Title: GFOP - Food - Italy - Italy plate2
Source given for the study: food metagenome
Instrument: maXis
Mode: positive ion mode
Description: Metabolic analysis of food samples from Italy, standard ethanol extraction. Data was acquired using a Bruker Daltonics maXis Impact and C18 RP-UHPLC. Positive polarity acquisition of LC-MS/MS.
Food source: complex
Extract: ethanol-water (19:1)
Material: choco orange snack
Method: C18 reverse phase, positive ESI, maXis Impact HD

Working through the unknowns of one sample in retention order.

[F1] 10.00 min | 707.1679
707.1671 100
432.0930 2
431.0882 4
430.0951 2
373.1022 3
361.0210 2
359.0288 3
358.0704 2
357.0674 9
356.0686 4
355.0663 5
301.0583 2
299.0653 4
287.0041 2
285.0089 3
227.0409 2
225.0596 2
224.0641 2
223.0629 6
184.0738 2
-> Reads as siloxane background ion. This scan alone may not settle the call. (p = 0.93)

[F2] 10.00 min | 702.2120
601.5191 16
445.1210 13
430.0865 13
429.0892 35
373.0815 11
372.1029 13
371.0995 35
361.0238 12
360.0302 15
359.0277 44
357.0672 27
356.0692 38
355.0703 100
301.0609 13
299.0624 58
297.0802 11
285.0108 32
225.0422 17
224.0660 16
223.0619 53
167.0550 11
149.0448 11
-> Reads as siloxane background ion. (p = 0.95)

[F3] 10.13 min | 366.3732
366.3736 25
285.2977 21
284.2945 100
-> Likely N-cyclohexyloctadecanamide, CCCCCCCCCCCCCCCCCC(=O)NC1CCCCC1 or a close isomer (C24H47NO, [M+H]+). (p = 0.78).
Structure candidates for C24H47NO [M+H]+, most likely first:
- N-cyclohexyloctadecanamide, CCCCCCCCCCCCCCCCCC(=O)NC1CCCCC1 (78%)
- something else (22%)

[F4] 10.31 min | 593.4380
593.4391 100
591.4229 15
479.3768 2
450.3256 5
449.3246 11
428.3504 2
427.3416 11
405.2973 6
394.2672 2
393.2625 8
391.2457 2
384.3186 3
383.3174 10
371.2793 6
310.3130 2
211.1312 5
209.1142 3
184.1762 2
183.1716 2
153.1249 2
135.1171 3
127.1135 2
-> Main product ions: 449.3246 C25H46NaO5+, 427.3416 C25H47O5+, 405.2973 C23H42NaO4+, 371.2793 C21H39O5+, 211.1312 C10H20NaO3+, 135.1171 C10H15+. Composition C33H62NaO7+; not identified further.

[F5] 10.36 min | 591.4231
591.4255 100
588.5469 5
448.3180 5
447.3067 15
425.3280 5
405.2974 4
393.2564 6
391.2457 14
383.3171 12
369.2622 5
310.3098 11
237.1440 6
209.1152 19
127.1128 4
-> Best ion formula, uncertain: C33H60NaO7+. This scan alone may not settle the call. (p = 0.73)

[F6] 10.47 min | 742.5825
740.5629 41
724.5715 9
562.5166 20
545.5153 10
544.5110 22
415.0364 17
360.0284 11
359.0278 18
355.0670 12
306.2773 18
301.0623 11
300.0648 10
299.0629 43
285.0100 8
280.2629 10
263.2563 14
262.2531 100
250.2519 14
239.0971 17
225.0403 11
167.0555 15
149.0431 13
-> Precursor loses C6H12O6 to 562.5166. Ion C42H80NO9+, likely [M+H]+ of C42H79NO9; structure open.

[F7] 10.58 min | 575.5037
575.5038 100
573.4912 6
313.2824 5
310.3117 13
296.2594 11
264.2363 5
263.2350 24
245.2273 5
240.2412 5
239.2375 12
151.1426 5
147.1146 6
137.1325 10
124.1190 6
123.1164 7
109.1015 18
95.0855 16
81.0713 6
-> Best ion formula, uncertain: C37H67O4+. This spectrum alone may not be enough to confirm it.

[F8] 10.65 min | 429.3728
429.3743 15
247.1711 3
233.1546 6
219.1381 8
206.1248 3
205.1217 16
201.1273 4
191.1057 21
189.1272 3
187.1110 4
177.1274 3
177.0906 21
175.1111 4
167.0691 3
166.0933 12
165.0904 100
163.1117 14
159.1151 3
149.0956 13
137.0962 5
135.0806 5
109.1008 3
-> Fragments: 177.0906 C11H13O2+, 165.0904 C10H13O2+. Ion C29H49O2+, likely [M+H]+ of C29H48O2; structure open. (p = 0.73).
Structure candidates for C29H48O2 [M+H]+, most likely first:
- C=C(C)CCCC(C)CCCC(C)CCCC1(C)CCc2c(C)c(O)c(C)c(C)c2O1 (30%)
- C=C(C)C(CCC(C)CCCC(C)C)CCC1(C)CCc2c(C)c(O)c(C)c(C)c2O1 (3%)
- something else (67%)

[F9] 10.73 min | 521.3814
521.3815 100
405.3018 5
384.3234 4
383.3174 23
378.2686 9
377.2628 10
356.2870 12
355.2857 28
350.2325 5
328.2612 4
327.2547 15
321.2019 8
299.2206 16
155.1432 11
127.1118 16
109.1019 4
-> Composition C29H54NaO6+; not identified further. This scan alone may not settle the call.

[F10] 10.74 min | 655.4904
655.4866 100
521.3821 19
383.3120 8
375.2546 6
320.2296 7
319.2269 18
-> Fragment formulas: 383.3120 C21H44NaO4+, 319.2269 C20H31O3+. Best ion formula, uncertain: C39H68NaO6+. (p = 0.64)

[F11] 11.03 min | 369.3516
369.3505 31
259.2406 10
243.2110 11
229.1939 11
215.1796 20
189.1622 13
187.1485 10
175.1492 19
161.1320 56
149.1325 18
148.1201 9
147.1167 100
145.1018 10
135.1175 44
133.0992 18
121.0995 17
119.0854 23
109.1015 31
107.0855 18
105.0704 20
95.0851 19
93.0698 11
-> Fragment formulas: 161.1320 C12H17+, 147.1167 C11H15+, 135.1175 C10H15+. [M+H-H2O]+ of C27H46O; best candidate, uncertain: Cholesterol, CC(C)CCCC(C)C1CCC2C3CC=C4CC(O)CCC4(C)C3CCC12C. (p = 0.59).
Structure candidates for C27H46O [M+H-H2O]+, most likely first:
- Cholesterol, CC(C)CCCC(C)C1CCC2C3CC=C4CC(O)CCC4(C)C3CCC12C (59%)
- something else (41%)

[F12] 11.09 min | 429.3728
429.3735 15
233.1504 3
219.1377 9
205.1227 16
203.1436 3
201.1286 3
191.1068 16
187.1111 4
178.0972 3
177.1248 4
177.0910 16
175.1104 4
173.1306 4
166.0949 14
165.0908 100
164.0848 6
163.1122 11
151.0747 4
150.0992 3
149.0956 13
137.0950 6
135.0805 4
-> Peaks explained: 205.1227 C13H17O2+, 165.0908 C10H13O2+. Ion C29H49O2+, likely [M+H]+ of C29H48O2; structure open. (p = 0.73).
Structure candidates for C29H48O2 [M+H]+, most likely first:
- C=C(C)CCCC(C)CCCC(C)CCCC1(C)CCc2c(C)c(O)c(C)c(C)c2O1 (30%)
- C=C(C)C(CCC(C)CCCC(C)C)CCC1(C)CCc2c(C)c(O)c(C)c(C)c2O1 (3%)
- something else (67%)

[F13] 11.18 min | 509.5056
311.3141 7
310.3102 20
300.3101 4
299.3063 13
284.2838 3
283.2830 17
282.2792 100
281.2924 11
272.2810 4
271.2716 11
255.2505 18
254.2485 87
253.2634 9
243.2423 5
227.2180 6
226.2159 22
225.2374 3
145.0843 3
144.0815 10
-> [M+H]+ of C32H64N2O2; a weak lead is N-[2-(tetradecanoylamino)ethyl]hexadecanamide, CCCCCCCCCCCCCCCC(=O)NCCNC(=O)CCCCCCCCCCCCC or something close to it. (p = 0.50).
Structure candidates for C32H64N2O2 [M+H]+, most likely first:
- N-[2-(tetradecanoylamino)ethyl]hexadecanamide, CCCCCCCCCCCCCCCC(=O)NCCNC(=O)CCCCCCCCCCCCC (50%)
- something else (50%)

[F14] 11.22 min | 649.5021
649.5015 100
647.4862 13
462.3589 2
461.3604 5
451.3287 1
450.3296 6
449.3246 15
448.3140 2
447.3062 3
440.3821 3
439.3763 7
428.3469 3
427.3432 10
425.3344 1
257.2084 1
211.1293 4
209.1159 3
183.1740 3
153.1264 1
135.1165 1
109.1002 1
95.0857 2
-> Best ion formula, uncertain: C37H70NaO7+.

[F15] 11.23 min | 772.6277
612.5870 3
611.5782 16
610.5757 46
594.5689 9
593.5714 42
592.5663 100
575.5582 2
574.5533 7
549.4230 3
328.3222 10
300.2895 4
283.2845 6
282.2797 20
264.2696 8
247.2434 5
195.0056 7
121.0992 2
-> Precursor loses C6H10O5 to 610.5757. Fragment formulas: 610.5757 C38H76NO4+, 592.5663 C38H74NO3+, 574.5533 C38H72NO2+, 282.2797 C18H36NO+. Ion C44H86NO9+, likely [M+H]+ of C44H85NO9; structure open. (p = 0.99)
